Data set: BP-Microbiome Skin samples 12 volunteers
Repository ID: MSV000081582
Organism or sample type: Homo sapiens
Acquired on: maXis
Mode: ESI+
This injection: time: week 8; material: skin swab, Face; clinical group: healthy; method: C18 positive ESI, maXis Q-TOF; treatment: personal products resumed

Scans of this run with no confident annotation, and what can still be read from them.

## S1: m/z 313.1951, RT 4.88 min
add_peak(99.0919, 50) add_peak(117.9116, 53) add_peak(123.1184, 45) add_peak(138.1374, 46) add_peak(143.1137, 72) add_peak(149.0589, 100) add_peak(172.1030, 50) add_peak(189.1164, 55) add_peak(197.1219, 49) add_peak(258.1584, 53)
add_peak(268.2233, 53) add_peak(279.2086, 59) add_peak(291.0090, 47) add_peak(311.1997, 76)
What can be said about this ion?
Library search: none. No formula scored well. Mass differences fit H2S to 279.2086. By mass alone: 99.0919 C5H11N2+.

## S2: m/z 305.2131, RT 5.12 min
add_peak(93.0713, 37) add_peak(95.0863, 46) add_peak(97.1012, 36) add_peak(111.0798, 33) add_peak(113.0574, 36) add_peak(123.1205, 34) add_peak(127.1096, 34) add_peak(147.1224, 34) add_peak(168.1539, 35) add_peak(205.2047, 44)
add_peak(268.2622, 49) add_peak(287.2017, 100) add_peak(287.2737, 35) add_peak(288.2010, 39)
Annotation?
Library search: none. No formula scored well. Mass differences fit H2O to 287.2017. By mass alone: 97.1012 C7H13+, 95.0863 C7H11+.

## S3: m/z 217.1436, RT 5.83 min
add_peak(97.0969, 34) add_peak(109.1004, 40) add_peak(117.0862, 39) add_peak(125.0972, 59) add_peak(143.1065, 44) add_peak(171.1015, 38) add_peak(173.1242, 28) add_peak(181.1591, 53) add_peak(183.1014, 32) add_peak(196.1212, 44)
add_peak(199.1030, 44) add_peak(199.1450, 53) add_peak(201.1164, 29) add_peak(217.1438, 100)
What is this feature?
Ion formula probably C11H21O4+. A better scan would help confirm this.
